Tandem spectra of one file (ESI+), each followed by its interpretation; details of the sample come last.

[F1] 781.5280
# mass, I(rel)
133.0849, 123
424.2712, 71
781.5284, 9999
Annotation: Tentatively CCCCCCCCCCCCOCCOCCOCCOCCOCCOCCOCCOCCOCCOCCOCCOCCOCCO or a related isomer (C38H78O14, [M+Na]+). Class: Organooxygen compounds. This ion alone may not settle the call. (p = 0.51). Retention time: 8.5 min.

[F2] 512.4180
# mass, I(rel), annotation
113.1324, 693, C8H17+
117.0902, 818, C6H13O2+
127.1478, 609, C9H19+
133.0863, 9999, 
134.0903, 1028, 
169.1943, 3589, C12H25+
170.1989, 493, 
175.0961, 533, C8H15O4+
177.1121, 8910, 
178.1143, 878, 
195.1230, 931, C8H19O5+
213.2203, 1374, C14H29O+
214.2233, 433, 
221.1379, 1442, C10H21O5+
239.1492, 948, C10H23O6+
257.2460, 2459, C16H33O2+
258.2490, 576, 
265.1619, 561, C12H25O6+
283.1748, 811, C12H27O7+
301.2733, 1059, 
302.2767, 478, 
309.1913, 535, 
327.2004, 3420, C14H31O8+
328.2025, 765, 
407.3370, 607, C22H47O6+
451.3545, 387, 
495.3879, 3527, C26H55O8+ (NH3 lost)
496.3915, 1098, 
Annotation: Tentatively Dodecylheptaglycol, CCCCCCCCCCCCOCCOCCOCCOCCOCCOCCOCCO or a related isomer (C26H54O8, [M+NH4]+). Class: Organooxygen compounds. (p = 0.64). Retention time: 8.7 min.
Possible structures for C26H54O8 [M+NH4]+ (probability): Dodecylheptaglycol, CCCCCCCCCCCCOCCOCCOCCOCCOCCOCCOCCO (0.64); something else (0.36)

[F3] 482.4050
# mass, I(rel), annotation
89.0621, 541, 
97.1019, 462, C7H13+
133.0861, 9999, 
151.0982, 484, C6H15O4+
177.1112, 7280, 
178.1131, 647, 
183.2104, 2367, C13H27+
195.1201, 2010, 
196.1202, 647, 
221.1393, 823, 
227.2330, 1020, 
239.1496, 1791, C10H23O6+
271.2625, 2217, 
283.1750, 5937, C12H27O7+
284.1754, 976, 
315.2828, 686, 
377.3249, 554, C21H45O5+
397.1954, 453, 
421.3407, 572, 
465.3793, 3122, C25H53O7+ (NH3 lost)
466.3777, 607, C24H52NO7+ (CH4 lost)
Annotation: Ion C25H56NO7+, likely [M+NH4]+ of C25H52O7; structure open. (p = 0.86). Retention time: 9.2 min.
Possible structures for C25H52O7 [M+NH4]+ (probability): CCCCCCCCCCCCCOCCOCCOCCOCCOCCOCCO (0.24); CCCCCCCCCCCC(C)OCCOCCOCCOCCOCCOCCO (in silico) (0.08); something else (0.68)

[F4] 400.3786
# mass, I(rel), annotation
311.2942, 9999, C20H39O2+ (C4H11NO lost)
312.2975, 2027, 
400.3774, 1081, C24H50NO3+ precursor
Annotation: Tentatively 2-hydroxyethyl-dimethyl-(2-octadecanoyloxyethyl)azanium, CCCCCCCCCCCCCCCCCC(=O)OCC[N+](C)(C)CCO or a related isomer (C24H50NO3, [M]+). (p = 0.59). Retention time: 9.1 min.
Possible structures for C24H50NO3 [M]+ (probability): 2-hydroxyethyl-dimethyl-(2-octadecanoyloxyethyl)azanium, CCCCCCCCCCCCCCCCCC(=O)OCC[N+](C)(C)CCO (0.59); something else (0.41)

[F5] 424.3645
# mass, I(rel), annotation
117.0948, 521, 
133.0862, 9999, 
134.0882, 787, 
151.0990, 1533, 
169.1956, 746, C12H25+
177.1121, 2861, 
195.1210, 2790, C8H19O5+
213.2170, 1588, 
223.1492, 1042, 
239.1505, 6000, C10H23O6+
240.1551, 837, 
257.2489, 1177, 
407.3368, 2810, C22H47O6+ (NH3 lost)
Annotation: Likely Laureth-5, CCCCCCCCCCCCOCCOCCOCCOCCOCCO or a close isomer (C22H46O6, [M+NH4]+). (p = 0.76). Retention time: 8.7 min.
Possible structures for C22H46O6 [M+NH4]+ (probability): Laureth-5, CCCCCCCCCCCCOCCOCCOCCOCCOCCO (0.42); CCCCCCCCCCC(C)OCCOCCOCCOCCOCCO (0.17); CCCCCCCCCC(CC)OCCOCCOCCOCCOCCO (0.04); CCCCCCCC(CCCC)OCCOCCOCCOCCOCCO (0.03); something else (0.34)

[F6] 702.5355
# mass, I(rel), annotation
111.1136, 682, 
117.0910, 729, C6H13O2+
127.1466, 618, C9H19+
131.0746, 602, 
133.0858, 9999, 
134.0880, 824, 
135.0992, 650, 
141.1622, 692, C10H21+
161.1177, 650, C8H17O3+
175.0979, 808, C8H15O4+
177.1122, 6430, 
178.1118, 1046, 
183.2091, 1727, C13H27+
221.1366, 2573, C10H21O5+
227.2349, 1014, C15H31O+
265.1627, 687, C12H25O6+
271.2621, 1913, C17H35O2+
272.2673, 766, 
283.1656, 555, 
309.1927, 660, C14H29O7+
315.2892, 2044, C19H39O3+
503.3045, 1215, C22H47O12+
685.5060, 3022, C35H73O12+ (NH3 lost)
686.5140, 1225, 
702.5305, 5400, C35H76NO12+ precursor
Annotation: Ion C35H76NO12+, likely [M+NH4]+ of C35H72O12; structure open. Class: Organooxygen compounds. (p = 0.80). Retention time: 9.0 min.
Possible structures for C35H72O12 [M+NH4]+ (probability): CCCCCCCCCCCCCOCCOCCOCCOCCOCCOCCOCCOCCOCCOCCOCCO (0.32); CC(C)CCCCCCCCCCOCCOCCOCCOCCOCCOCCOCCOCCOCCOCCOCCO (0.04); something else (0.64)

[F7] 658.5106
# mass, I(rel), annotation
89.0615, 713, C4H9O2+
111.1187, 865, 
113.1329, 798, C8H17+
117.0915, 703, C6H13O2+
133.0858, 9857, 
134.0886, 993, 
135.0985, 694, 
161.1164, 1450, C8H17O3+
175.0972, 1388, C8H15O4+
177.1117, 9999, 
178.1181, 770, 
183.2084, 2534, 
219.1174, 646, C17H15+
221.1383, 3669, C10H21O5+
227.2360, 2020, C15H31O+
265.1623, 851, C12H25O6+
271.2636, 3508, C17H35O2+
272.2652, 1112, 
315.2883, 2167, C19H39O3+
316.2976, 875, C22H38N+
397.2442, 718, 
403.3321, 955, 
459.2801, 1991, C20H43O11+
460.2748, 1103, C19H42NO11+
553.4328, 680, C29H61O9+
641.4805, 3369, C33H69O11+ (NH3 lost)
642.4871, 2395, 
658.5095, 3574, C33H72NO11+ precursor
Annotation: Tentatively C13-Alcohol-10-ethoxylate, CCCCCCCCCCCCCOCCOCCOCCOCCOCCOCCOCCOCCOCCOCCO or a related isomer (C33H68O11, [M+NH4]+). Class: Organooxygen compounds. (p = 0.52). Retention time: 9.0 min.
Possible structures for C33H68O11 [M+NH4]+ (probability): C13-Alcohol-10-ethoxylate, CCCCCCCCCCCCCOCCOCCOCCOCCOCCOCCOCCOCCOCCOCCO (0.41); CC(C)CCCCCCCCCCOCCOCCOCCOCCOCCOCCOCCOCCOCCOCCO (0.04); something else (0.55)

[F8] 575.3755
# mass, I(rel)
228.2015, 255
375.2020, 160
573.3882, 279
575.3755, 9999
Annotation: Best ion formula, uncertain: C28H56NaO10+. A better scan would help confirm this. Retention time: 8.2 min.

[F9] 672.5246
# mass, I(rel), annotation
89.0603, 573, C4H9O2+
113.1307, 417, C8H17+
117.0934, 1396, 
127.1504, 858, 
133.0857, 9999, 
134.0883, 987, 
141.1651, 532, C10H21+
161.1180, 424, C8H17O3+
175.0963, 1072, C8H15O4+
177.1112, 8915, 
178.1164, 461, 
197.2251, 1319, C14H29+
198.2313, 780, 
221.1370, 2323, C10H21O5+
222.1398, 373, 
241.2529, 1604, C16H33O+
265.1636, 641, C12H25O6+
283.1706, 637, C19H23O2+
285.2751, 2221, 
286.2807, 434, 
309.1933, 393, 
329.3021, 1427, C20H41O3+
415.2539, 492, C18H39O10+
459.2772, 895, C20H43O11+
460.2787, 820, C19H42NO11+
655.5044, 3044, C34H71O11+ (NH3 lost)
656.5004, 1396, C33H70NO11+ (CH4 lost)
672.5281, 2512, C34H74NO11+ precursor
Annotation: Tentatively CCCCCCCCCCCCCCOCCOCCOCCOCCOCCOCCOCCOCCOCCOCCO or a related isomer (C34H70O11, [M+NH4]+). Class: Organooxygen compounds. (p = 0.52). Retention time: 9.5 min.
Possible structures for C34H70O11 [M+NH4]+ (probability): CCCCCCCCCCCCCCOCCOCCOCCOCCOCCOCCOCCOCCOCCOCCO (0.52); something else (0.48)

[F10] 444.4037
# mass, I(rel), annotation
311.2936, 9999, C20H39O2+
312.2960, 2196, 
444.4028, 965, C26H54NO4+ precursor
Annotation: Best ion formula, uncertain: C26H54NO4+. (p = 0.68). Retention time: 9.4 min.
Possible structures for C26H54NO4 [M]+ (probability): CCCCCCCCCCCCCCCCCC(=O)OCC[N+](C)(C)CCOCCO (in silico) (0.11); something else (0.89)

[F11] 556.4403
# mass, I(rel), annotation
89.0623, 399, 
117.0899, 1053, C6H13O2+
127.1466, 424, C9H19+
133.0854, 9999, 
134.0888, 850, 
161.1177, 555, C8H17O3+
169.1952, 2644, C12H25+
170.1983, 392, 
177.1114, 7602, 
178.1148, 1085, 
213.2203, 1689, C14H29O+
214.2229, 441, 
221.1369, 2181, C10H21O5+
239.1456, 461, C17H19O+
257.2463, 3034, C16H33O2+
258.2492, 597, 
265.1626, 665, C12H25O6+
283.1756, 734, C12H27O7+
301.2726, 1582, C18H37O3+
302.2737, 646, 
327.1971, 1078, 
371.2248, 2267, C16H35O9+
372.2275, 597, 
451.3621, 439, C24H51O7+
539.4143, 3308, C28H59O9+ (NH3 lost)
540.4187, 1870, 
541.4193, 430, 
556.4406, 980, C28H62NO9+ precursor
Annotation: Tentatively Octaethylene glycol monododecyl ether, CCCCCCCCCCCCOCCOCCOCCOCCOCCOCCOCCOCCO or a related isomer (C28H58O9, [M+NH4]+). Class: Organooxygen compounds. (p = 0.60). Retention time: 8.6 min.
Possible structures for C28H58O9 [M+NH4]+ (probability): Octaethylene glycol monododecyl ether, CCCCCCCCCCCCOCCOCCOCCOCCOCCOCCOCCOCCO (0.60); something else (0.40)

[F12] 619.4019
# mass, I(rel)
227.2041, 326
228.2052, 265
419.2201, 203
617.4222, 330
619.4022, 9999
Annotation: Best ion formula, uncertain: C30H60NaO11+. A better scan would help confirm this. Retention time: 8.2 min.

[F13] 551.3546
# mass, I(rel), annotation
133.0851, 272, 
215.0878, 456, C17H11+
287.1425, 384, C21H19O+
551.3549, 9999, C31H51O8+ precursor
Annotation: Best ion formula, uncertain: C31H51O8+. A better scan would help confirm this. (p = 0.81). Retention time: 8.5 min.

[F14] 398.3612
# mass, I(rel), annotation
109.1014, 306, 
277.0904, 314, 
309.2770, 9999, C20H37O2+ (C4H11NO lost)
310.2807, 1882, 
311.2832, 415, 
398.3586, 1108, C24H48NO3+ precursor
Annotation: Tentatively CCCCCCCCC=CCCCCCCCC(=O)OCC[N+](C)(C)CCO or a related isomer (C24H48NO3, [M]+). Class: Fatty Acyls. (p = 0.58). Retention time: 8.5 min.
Possible structures for C24H48NO3 [M]+ (probability): CCCCCCCCC=CCCCCCCCC(=O)OCC[N+](C)(C)CCO (0.58); something else (0.42)

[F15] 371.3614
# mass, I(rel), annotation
283.2619, 9999, C18H35O2+ (C4H12N2 lost)
284.2651, 2003, 
310.3080, 7719, C20H40NO+ (C2H7NO lost)
311.3113, 1701, 
354.3337, 1415, C22H44NO2+ (NH3 lost)
371.3598, 520, C22H47N2O2+ precursor
Annotation: Ion C22H47N2O2+, likely [M+H]+ of C22H46N2O2; structure open. (p = 0.96). Retention time: 8.3 min.
Possible structures for C22H46N2O2 [M+H]+ (probability): N-[2-(2-hydroxyethylamino)ethyl]octadecanamide, CCCCCCCCCCCCCCCCCC(=O)NCCNCCO (0.30); N-(2-aminoethyl)-N-(2-hydroxyethyl)octadecanamide, CCCCCCCCCCCCCCCCCC(=O)N(CCN)CCO (0.03); something else (0.67)

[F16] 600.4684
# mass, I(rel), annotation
97.1021, 393, 
111.1159, 479, C8H15+
113.1335, 726, C8H17+
117.0906, 690, C6H13O2+
127.1476, 877, C9H19+
131.0701, 814, C6H11O3+
133.0855, 9999, 
134.0886, 1030, 
161.1174, 431, C8H17O3+
169.1952, 2187, C12H25+
170.1988, 552, 
175.0950, 579, C8H15O4+
177.1119, 7236, 
178.1145, 718, 
213.2177, 2751, 
221.1382, 1907, C10H21O5+
239.1461, 519, C10H23O6+
257.2458, 3103, C16H33O2+
265.1631, 1061, C12H25O6+
283.1703, 466, C19H23O2+
301.2699, 2424, C18H37O3+
302.2754, 567, 
311.1968, 453, C21H27O2+
371.2261, 978, C16H35O9+
415.2484, 1620, 
583.4391, 2719, C30H63O10+ (NH3 lost)
584.4379, 1672, C29H62NO10+ (CH4 lost)
600.4633, 1255, C30H66NO10+ precursor
Annotation: Tentatively Polidocanol, CCCCCCCCCCCCOCCOCCOCCOCCOCCOCCOCCOCCOCCO or a related isomer (C30H62O10, [M+NH4]+). Class: Organooxygen compounds. (p = 0.58). Retention time: 8.6 min.
Possible structures for C30H62O10 [M+NH4]+ (probability): Polidocanol, CCCCCCCCCCCCOCCOCCOCCOCCOCCOCCOCCOCCOCCO (0.58); something else (0.42)

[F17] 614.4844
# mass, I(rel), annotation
89.0594, 533, C4H9O2+
117.0917, 740, C6H13O2+
127.1478, 910, C9H19+
133.0860, 9999, 
134.0872, 1719, 
161.1174, 620, C8H17O3+
177.1119, 9193, 
178.1158, 1434, 
183.2110, 2385, C13H27+
221.1386, 2159, C10H21O5+
222.1398, 561, 
227.2355, 1222, C15H31O+
265.1624, 1153, C12H25O6+
271.2625, 1769, C17H35O2+
272.2653, 708, 
283.1811, 758, 
309.1910, 850, C14H29O7+
315.2897, 2279, C19H39O3+
316.2903, 505, 
327.1993, 1006, C14H31O8+
371.2300, 1052, C16H35O9+
372.2345, 611, 
415.2499, 3239, C18H39O10+
597.4557, 3833, C31H65O10+ (NH3 lost)
598.4564, 1581, 
599.4630, 616, 
612.4304, 607, 
614.4824, 1930, C31H68NO10+ precursor
Annotation: Tentatively CCCCCCCCCCCCCOCCOCCOCCOCCOCCOCCOCCOCCOCCO or a related isomer (C31H64O10, [M+NH4]+). Class: Organooxygen compounds. (p = 0.51). Retention time: 9.0 min.
Possible structures for C31H64O10 [M+NH4]+ (probability): CCCCCCCCCCCCCOCCOCCOCCOCCOCCOCCOCCOCCOCCO (0.37); CC(C)CCCCCCCCCCOCCOCCOCCOCCOCCOCCOCCOCCOCCO (0.06); CCCCCCCCCCC(C)COCCOCCOCCOCCOCCOCCOCCOCCOCCO (0.04); something else (0.53)

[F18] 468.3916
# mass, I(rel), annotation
89.0590, 369, 
111.1186, 539, C8H15+
113.1345, 478, 
117.0916, 393, 
133.0866, 9999, 
134.0905, 915, 
151.0965, 632, C6H15O4+
169.1952, 1546, C12H25+
177.1124, 7968, 
178.1136, 961, 
195.1227, 1802, C8H19O5+
213.2214, 1791, C14H29O+
214.2218, 448, 
221.1375, 851, 
239.1494, 1523, C10H23O6+
257.2452, 2008, C16H33O2+
283.1757, 3852, C12H27O7+
284.1811, 642, 
294.3145, 892, 
295.3217, 424, 
301.2750, 594, 
302.2754, 432, 
363.3098, 377, 
385.1812, 393, 
392.2956, 374, 
407.3364, 483, C22H47O6+ (C2H7NO lost)
451.3617, 2766, C24H51O7+ (NH3 lost)
452.3651, 961, 
Annotation: Tentatively Hexaethylene glycol monododecyl ether, CCCCCCCCCCCCOCCOCCOCCOCCOCCOCCO or a related isomer (C24H50O7, [M+NH4]+). Class: Organooxygen compounds. (p = 0.54). Retention time: 8.7 min.
Possible structures for C24H50O7 [M+NH4]+ (probability): Hexaethylene glycol monododecyl ether, CCCCCCCCCCCCOCCOCCOCCOCCOCCOCCO (0.54); something else (0.46)

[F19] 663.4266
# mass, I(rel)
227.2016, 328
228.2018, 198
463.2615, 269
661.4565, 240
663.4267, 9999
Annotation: Best ion formula, uncertain: C32H64NaO12+. A better scan would help confirm this. Retention time: 8.2 min.

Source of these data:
Source given for the study: Homo sapiens
Mass spectrometer: maXis
Material: child mattress dust
Health: no asthma
Title: Mattress Dust
